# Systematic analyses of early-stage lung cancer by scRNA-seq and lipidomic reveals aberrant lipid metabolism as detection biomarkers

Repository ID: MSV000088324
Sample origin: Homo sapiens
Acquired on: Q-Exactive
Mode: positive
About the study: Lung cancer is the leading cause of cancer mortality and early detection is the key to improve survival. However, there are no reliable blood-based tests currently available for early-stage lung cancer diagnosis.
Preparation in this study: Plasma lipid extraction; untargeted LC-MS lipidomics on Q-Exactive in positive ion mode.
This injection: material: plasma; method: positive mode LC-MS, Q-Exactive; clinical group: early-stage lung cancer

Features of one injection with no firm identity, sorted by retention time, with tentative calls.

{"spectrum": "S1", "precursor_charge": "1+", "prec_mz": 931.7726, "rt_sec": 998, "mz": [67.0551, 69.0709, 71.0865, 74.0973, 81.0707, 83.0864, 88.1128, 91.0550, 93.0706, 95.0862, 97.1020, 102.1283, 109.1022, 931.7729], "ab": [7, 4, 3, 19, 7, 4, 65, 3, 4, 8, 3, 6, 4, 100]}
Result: The ion is C59H104NaO6+. This ion alone may not settle the call.

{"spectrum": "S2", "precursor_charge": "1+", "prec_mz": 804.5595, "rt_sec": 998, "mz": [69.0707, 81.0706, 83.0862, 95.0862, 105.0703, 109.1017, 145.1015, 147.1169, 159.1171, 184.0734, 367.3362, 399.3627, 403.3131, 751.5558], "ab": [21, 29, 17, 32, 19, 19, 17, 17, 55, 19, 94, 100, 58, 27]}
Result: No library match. No confident formula. Low-mass fragments fit 109.1017 C8H13+, 105.0703 C8H9+, 95.0862 C7H11+, 83.0862 C6H11+, 81.0706 C6H9+, 69.0707 C5H9+.

{"spectrum": "S3", "precursor_charge": "1+", "prec_mz": 984.8945, "rt_sec": 999, "mz": [74.0972, 85.1019, 88.1128, 102.1284, 103.1316], "ab": [6, 13, 23, 100, 3], "ion": ["", "C6H13+", "", "", ""]}
Result: Best ion formula, uncertain: C63H118NO6+.

{"spectrum": "S4", "precursor_charge": "1+", "prec_mz": 669.5583, "rt_sec": 999, "mz": [59.0613, 81.0705, 83.0864, 91.9324, 95.0862, 109.1016, 135.1168, 147.1171, 161.1326, 175.1491, 301.2142, 302.2166, 369.3531, 669.5591], "ab": [1, 2, 1, 5, 3, 3, 1, 5, 1, 1, 15, 1, 1, 100], "ion": ["", "C6H9+", "C6H11+", "", "C7H11+", "C8H13+", "C10H15+", "C11H15+", "C12H17+", "C13H19+", "C18H30NaO2+", "", "", "C45H74NaO2+ precursor"]}
Result: A weak lead: CE 18:3, C45H74O2, [M+Na]+. This scan alone may not settle the call.

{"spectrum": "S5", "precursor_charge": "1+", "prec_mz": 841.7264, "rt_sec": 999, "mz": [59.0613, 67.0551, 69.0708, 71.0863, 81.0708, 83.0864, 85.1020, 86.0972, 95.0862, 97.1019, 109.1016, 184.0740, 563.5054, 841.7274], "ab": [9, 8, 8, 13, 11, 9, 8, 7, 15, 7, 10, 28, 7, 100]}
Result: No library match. No confident formula. Low-mass fragments fit 109.1016 C8H13+, 97.1019 C7H13+, 95.0862 C7H11+, 86.0972 C5H12N+, 85.1020 C6H13+, 83.0864 C6H11+, 81.0708 C6H9+, 71.0863 C5H11+, 69.0708 C5H9+, 67.0551 C5H7+, 59.0613 C2H7N2+.

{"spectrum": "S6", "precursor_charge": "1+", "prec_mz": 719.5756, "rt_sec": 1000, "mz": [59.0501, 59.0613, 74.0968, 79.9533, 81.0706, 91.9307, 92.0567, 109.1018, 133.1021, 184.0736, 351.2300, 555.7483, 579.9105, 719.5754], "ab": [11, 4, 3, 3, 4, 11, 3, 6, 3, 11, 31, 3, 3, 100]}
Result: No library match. No confident formula. Low-mass fragments fit 133.1021 C10H13+, 109.1018 C8H13+, 81.0706 C6H9+, 74.0968 C4H12N+, 59.0613 C2H7N2+, 59.0501 C3H7O+.

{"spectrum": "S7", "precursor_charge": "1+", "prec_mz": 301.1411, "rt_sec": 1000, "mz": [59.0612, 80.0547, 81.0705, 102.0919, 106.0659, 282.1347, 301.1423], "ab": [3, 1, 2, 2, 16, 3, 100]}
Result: Best ion formula, uncertain: C16H22NaO4+. This scan alone may not settle the call.

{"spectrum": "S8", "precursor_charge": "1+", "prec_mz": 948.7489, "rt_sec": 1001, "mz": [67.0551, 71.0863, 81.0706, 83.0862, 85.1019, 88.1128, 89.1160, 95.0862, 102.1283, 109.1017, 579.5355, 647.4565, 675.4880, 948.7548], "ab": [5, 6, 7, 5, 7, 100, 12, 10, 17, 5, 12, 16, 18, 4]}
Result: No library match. No confident formula. Low-mass fragments fit 109.1017 C8H13+, 102.1283 C6H16N+, 95.0862 C7H11+, 88.1128 C5H14N+, 85.1019 C6H13+, 83.0862 C6H11+, 81.0706 C6H9+, 71.0863 C5H11+.

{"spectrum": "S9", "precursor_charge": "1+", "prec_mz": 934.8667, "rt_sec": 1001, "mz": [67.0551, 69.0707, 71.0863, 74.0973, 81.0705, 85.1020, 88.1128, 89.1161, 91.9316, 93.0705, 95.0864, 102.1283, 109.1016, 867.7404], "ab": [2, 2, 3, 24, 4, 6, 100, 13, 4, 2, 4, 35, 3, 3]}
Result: Best ion formula, uncertain: C59H114NO6+. What was isolated is the M+2 isotope of that ion.

{"spectrum": "S10", "precursor_charge": "1+", "prec_mz": 695.5717, "rt_sec": 1002, "mz": [59.0613, 81.0707, 83.0863, 95.0863, 109.1017, 119.0860, 135.1168, 147.1173, 159.1174, 161.1331, 327.2300, 369.3526, 399.3611, 695.5751], "ab": [14, 2, 2, 6, 2, 2, 2, 5, 1, 5, 21, 2, 1, 100], "ion": ["", "C6H9+", "C6H11+", "C7H11+", "C8H13+", "C9H11+", "C10H15+", "C11H15+", "C12H15+", "C12H17+", "C20H32NaO2+", "", "", "C47H76NaO2+ precursor"]}
Result: A weak lead: CE 20:4, C47H76O2, [M+Na]+.

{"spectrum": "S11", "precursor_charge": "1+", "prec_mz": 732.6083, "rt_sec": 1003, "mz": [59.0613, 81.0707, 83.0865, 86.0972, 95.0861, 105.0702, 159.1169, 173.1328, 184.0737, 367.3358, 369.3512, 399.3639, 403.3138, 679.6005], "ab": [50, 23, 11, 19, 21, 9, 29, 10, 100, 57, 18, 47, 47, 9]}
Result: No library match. No confident formula. Low-mass fragments fit 105.0702 C8H9+, 95.0861 C7H11+, 86.0972 C5H12N+, 83.0865 C6H11+, 81.0707 C6H9+, 59.0613 C2H7N2+.

{"spectrum": "S12", "precursor_charge": "1+", "prec_mz": 551.5006, "rt_sec": 1004, "mz": [57.0708, 67.0551, 69.0706, 71.0864, 81.0707, 83.0864, 85.1019, 91.9292, 95.0862, 97.1019, 109.1017, 123.1171, 239.2362, 551.5044], "ab": [34, 13, 11, 34, 23, 14, 21, 5, 30, 7, 14, 7, 8, 100], "ion": ["C4H9+", "C5H7+", "C5H9+", "C5H11+", "C6H9+", "C6H11+", "C6H13+", "", "C7H11+", "C7H13+", "C8H13+", "C9H15+", "C16H31O+", "C35H67O4+ precursor"]}
Result: Best ion formula, uncertain: C35H67O4+.

{"spectrum": "S13", "precursor_charge": "1+", "prec_mz": 673.5843, "rt_sec": 1004, "mz": [81.0706, 91.9303, 93.0705, 95.0862, 105.0705, 107.0861, 109.1016, 119.0860, 121.1017, 135.1171, 147.1170, 161.1327, 369.3520, 673.5916], "ab": [88, 28, 36, 68, 29, 33, 45, 27, 33, 29, 40, 31, 74, 100], "ion": ["C6H9+", "", "C7H9+", "C7H11+", "C8H9+", "C8H11+", "C8H13+", "C9H11+", "C9H13+", "C10H15+", "C11H15+", "C12H17+", "C27H45+", "C47H77O2+ precursor"]}
Result: Likely the lipid CE 20:4 (C47H76O2, [M+H]+).

{"spectrum": "S14", "precursor_charge": "1+", "prec_mz": 881.7510, "rt_sec": 1004, "mz": [67.0552, 69.0707, 71.0864, 81.0707, 83.0863, 95.0861, 97.1020, 109.1018, 577.5174, 579.5289, 580.5309, 581.5345, 603.5386, 881.7583], "ab": [12, 14, 7, 13, 13, 16, 6, 8, 10, 10, 11, 7, 6, 100], "ion": ["C5H7+", "C5H9+", "C5H11+", "C6H9+", "C6H11+", "C7H11+", "C7H13+", "C8H13+", "", "", "", "", "", "C55H102NaO6+ precursor"]}
Result: C55H102NaO6+; most likely C55H102O6 as [M+Na]+. No structure assigned. Likely class: Glycerolipids.

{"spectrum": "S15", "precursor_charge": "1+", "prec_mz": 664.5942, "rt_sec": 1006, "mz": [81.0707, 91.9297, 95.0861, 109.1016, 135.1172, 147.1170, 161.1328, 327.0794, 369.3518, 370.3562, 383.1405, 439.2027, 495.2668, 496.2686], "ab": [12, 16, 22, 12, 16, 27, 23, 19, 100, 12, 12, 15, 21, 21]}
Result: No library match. No confident formula. Low-mass fragments fit 135.1172 C10H15+, 109.1016 C8H13+, 95.0861 C7H11+, 81.0707 C6H9+.

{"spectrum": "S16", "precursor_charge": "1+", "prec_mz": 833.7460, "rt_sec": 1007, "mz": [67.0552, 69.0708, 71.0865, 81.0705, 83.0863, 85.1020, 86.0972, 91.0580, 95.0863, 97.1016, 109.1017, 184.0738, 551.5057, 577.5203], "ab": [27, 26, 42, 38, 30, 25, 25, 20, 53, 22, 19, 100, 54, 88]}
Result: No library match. No confident formula. Low-mass fragments fit 109.1017 C8H13+, 97.1016 C7H13+, 95.0863 C7H11+, 86.0972 C5H12N+, 85.1020 C6H13+, 83.0863 C6H11+, 81.0705 C6H9+, 71.0865 C5H11+, 69.0708 C5H9+, 67.0552 C5H7+.

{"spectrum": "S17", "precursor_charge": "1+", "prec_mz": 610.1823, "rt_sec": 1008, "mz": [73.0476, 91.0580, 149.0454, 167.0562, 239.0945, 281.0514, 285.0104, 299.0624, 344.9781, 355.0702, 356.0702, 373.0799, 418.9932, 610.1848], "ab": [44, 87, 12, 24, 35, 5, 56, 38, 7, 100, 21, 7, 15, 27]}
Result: Likely siloxane background ion.

{"spectrum": "S18", "precursor_charge": "1+", "prec_mz": 907.7710, "rt_sec": 1008, "mz": [67.0551, 69.0707, 74.0972, 81.0707, 83.0863, 95.0861, 97.1019, 109.1016, 603.5330, 605.5422, 606.5504, 607.5465, 625.5168, 907.7737], "ab": [10, 10, 34, 14, 11, 15, 6, 7, 7, 8, 11, 7, 9, 100], "ion": ["C5H7+", "C5H9+", "", "C6H9+", "C6H11+", "C7H11+", "C7H13+", "C8H13+", "", "", "", "", "C39H70NaO4+", "C57H104NaO6+ precursor"]}
Result: The ion is C57H104NaO6+. Likely class: Glycerolipids.

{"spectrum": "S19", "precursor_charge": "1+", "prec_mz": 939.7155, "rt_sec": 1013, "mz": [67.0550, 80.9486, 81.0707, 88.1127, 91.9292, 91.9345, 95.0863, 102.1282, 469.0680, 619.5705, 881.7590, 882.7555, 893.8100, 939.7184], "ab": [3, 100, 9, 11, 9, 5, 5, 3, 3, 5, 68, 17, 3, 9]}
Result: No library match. No confident formula. Low-mass fragments fit 88.1127 C5H14N+, 81.0707 C6H9+.

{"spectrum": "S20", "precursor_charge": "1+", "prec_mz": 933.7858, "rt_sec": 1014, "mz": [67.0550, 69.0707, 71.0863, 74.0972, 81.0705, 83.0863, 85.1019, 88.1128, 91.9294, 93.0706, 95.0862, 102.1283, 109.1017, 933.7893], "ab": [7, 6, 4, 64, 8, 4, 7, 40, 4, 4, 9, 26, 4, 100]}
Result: Best ion formula, uncertain: C59H106NaO6+. Some main peaks are unassigned, so the spectrum may be mixed.

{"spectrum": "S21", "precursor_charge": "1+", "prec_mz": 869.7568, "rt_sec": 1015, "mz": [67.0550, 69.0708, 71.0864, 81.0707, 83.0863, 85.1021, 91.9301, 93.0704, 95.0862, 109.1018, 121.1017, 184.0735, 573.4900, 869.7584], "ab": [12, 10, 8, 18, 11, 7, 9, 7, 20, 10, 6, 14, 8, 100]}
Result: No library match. No confident formula. Low-mass fragments fit 121.1017 C9H13+, 109.1018 C8H13+, 95.0862 C7H11+, 93.0704 C7H9+, 85.1021 C6H13+, 83.0863 C6H11+, 81.0707 C6H9+, 71.0864 C5H11+, 69.0708 C5H9+, 67.0550 C5H7+.

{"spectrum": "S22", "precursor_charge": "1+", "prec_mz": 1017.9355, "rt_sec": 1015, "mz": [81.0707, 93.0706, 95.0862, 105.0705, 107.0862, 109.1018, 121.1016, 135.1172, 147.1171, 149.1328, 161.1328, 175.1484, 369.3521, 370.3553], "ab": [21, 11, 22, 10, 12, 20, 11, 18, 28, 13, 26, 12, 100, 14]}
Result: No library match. No confident formula. Low-mass fragments fit 135.1172 C10H15+, 121.1016 C9H13+, 109.1018 C8H13+, 107.0862 C8H11+, 105.0705 C8H9+, 95.0862 C7H11+, 93.0706 C7H9+, 81.0707 C6H9+.

{"spectrum": "S23", "precursor_charge": "1+", "prec_mz": 649.5922, "rt_sec": 1015, "mz": [67.0551, 69.0708, 81.0707, 93.0705, 95.0862, 107.0861, 109.1018, 119.0859, 121.1016, 135.1171, 361.3106, 369.3525, 373.3102, 649.5932], "ab": [15, 14, 100, 22, 38, 23, 25, 14, 19, 16, 30, 21, 21, 51], "ion": ["C5H7+", "C5H9+", "C6H9+", "C7H9+", "C7H11+", "C8H11+", "C8H13+", "C9H11+", "C9H13+", "C10H15+", "C24H41O2+", "C27H45+", "C25H41O2+", "C45H77O2+ precursor"]}
Result: A weak lead: CE 18:2, C45H76O2, [M+H]+.

{"spectrum": "S24", "precursor_charge": "1+", "prec_mz": 257.2263, "rt_sec": 1016, "mz": [59.0613, 81.0707, 95.0862, 107.0862, 109.1017, 121.1016, 135.1172, 147.1171, 149.1330, 161.1328, 175.1485, 198.1858, 201.1643, 257.2267], "ab": [22, 16, 20, 10, 16, 13, 16, 23, 14, 24, 16, 44, 11, 100], "ion": ["", "C6H9+", "C7H11+", "C8H11+", "C8H13+", "C9H13+", "C10H15+", "C11H15+", "C11H17+", "C12H17+", "C13H19+", "", "C15H21+", "C19H29+ precursor"]}
Result: The ion is C19H29+.
Possible structures (probability): CC12C=CCC1C1CC=C3CCCCC3(C)C1CC2 as [M+H]+, p=0.21; Androstenol, CC12C=CCC1C1CCC3CC(O)CCC3(C)C1CC2 as [M+H-H2O]+, p=0.07; Androstane-3,17-diol, CC12CCC3C(CCC4CC(O)CCC43C)C1CCC2O as [M+H-2H2O]+, p=0.06; CC12CCCC=C1CCC1C2CCC2(C)C(O)CCC12 as [M+H-H2O]+, p=0.04; other, p=0.62

{"spectrum": "S25", "precursor_charge": "1+", "prec_mz": 273.2577, "rt_sec": 1018, "mz": [81.0707, 95.0499, 95.0863, 105.0705, 107.0862, 109.1018, 119.0860, 121.1017, 141.0008, 147.1172, 158.0274, 161.1327, 214.0899, 273.2581], "ab": [32, 26, 42, 21, 27, 28, 22, 23, 61, 27, 63, 23, 29, 100], "ion": ["C6H9+", "", "C7H11+", "C8H9+", "C8H11+", "C8H13+", "C9H11+", "C9H13+", "", "C11H15+", "", "C12H17+", "", "C20H33+ precursor"]}
Result: Best ion formula, uncertain: C20H33+.

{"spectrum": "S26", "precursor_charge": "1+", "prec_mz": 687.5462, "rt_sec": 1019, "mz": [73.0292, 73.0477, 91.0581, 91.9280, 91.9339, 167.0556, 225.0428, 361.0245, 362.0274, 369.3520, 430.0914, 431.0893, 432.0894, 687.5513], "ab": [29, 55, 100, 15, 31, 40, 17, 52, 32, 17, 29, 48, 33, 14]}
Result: Best ion formula, uncertain: C45H76KO2+. This ion alone may not settle the call. Some main peaks are unassigned, so the spectrum may be mixed.

{"spectrum": "S27", "precursor_charge": "1+", "prec_mz": 708.6005, "rt_sec": 1020, "mz": [59.0613, 69.0706, 81.0708, 83.0863, 95.0862, 105.0704, 109.1017, 133.1015, 147.1173, 159.1171, 367.3366, 399.3626, 403.3127, 655.6029], "ab": [100, 12, 17, 11, 23, 15, 13, 13, 11, 32, 60, 47, 46, 19], "ion": ["", "C5H9+", "C6H9+", "C6H11+", "C7H11+", "C8H9+", "C8H13+", "C10H13+", "C11H15+", "C12H15+", "C27H43+", "", "", ""]}
Result: Best ion formula, uncertain: C44H83ClNO3+.

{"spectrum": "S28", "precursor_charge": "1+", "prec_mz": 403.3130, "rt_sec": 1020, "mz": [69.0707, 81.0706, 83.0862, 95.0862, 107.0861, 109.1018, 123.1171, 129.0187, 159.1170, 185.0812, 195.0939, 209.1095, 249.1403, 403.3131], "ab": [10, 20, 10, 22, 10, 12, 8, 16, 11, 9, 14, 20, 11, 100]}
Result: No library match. No confident formula. Low-mass fragments fit 123.1171 C9H15+, 109.1018 C8H13+, 107.0861 C8H11+, 95.0862 C7H11+, 83.0862 C6H11+, 81.0706 C6H9+, 69.0707 C5H9+.

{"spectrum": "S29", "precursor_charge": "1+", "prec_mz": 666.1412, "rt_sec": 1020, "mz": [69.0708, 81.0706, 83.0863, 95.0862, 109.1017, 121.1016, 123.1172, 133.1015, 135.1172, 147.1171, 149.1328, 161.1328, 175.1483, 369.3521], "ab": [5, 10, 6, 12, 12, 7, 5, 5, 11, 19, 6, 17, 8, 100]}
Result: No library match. No confident formula. Low-mass fragments fit 149.1328 C11H17+, 135.1172 C10H15+, 133.1015 C10H13+, 121.1016 C9H13+, 109.1017 C8H13+, 95.0862 C7H11+, 83.0863 C6H11+, 81.0706 C6H9+.
